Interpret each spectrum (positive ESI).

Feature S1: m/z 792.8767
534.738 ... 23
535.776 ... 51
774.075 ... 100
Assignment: Ion formula probably C54H112NO+. The selected precursor is its M+2 isotope peak. Eluted at 4416 s.

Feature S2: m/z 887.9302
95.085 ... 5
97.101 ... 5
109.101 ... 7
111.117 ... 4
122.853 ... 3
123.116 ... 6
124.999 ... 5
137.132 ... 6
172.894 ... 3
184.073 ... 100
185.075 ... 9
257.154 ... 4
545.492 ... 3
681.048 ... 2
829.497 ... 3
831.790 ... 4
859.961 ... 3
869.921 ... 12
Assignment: Neutral losses: H2O to 869.921. By mass alone: 137.132 C10H17+, 123.116 C9H15+, 109.101 C8H13+, 95.085 C7H11+. No confident formula. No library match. Eluted at 4412 s.

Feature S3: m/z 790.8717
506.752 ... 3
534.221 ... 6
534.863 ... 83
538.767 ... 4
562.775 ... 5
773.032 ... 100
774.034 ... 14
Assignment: Ion formula probably C54H112NO+. A better scan would help confirm this. Eluted at 4411 s.

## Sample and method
Organism or sample type: Homo sapiens
Instrument: LTQ Orbitrap Velos
Time: 12 h
Material: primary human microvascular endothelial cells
Extract: MPLEx chloroform phase (lipids)
Method: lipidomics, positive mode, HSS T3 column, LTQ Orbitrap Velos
Treatment: mock infection
Dataset: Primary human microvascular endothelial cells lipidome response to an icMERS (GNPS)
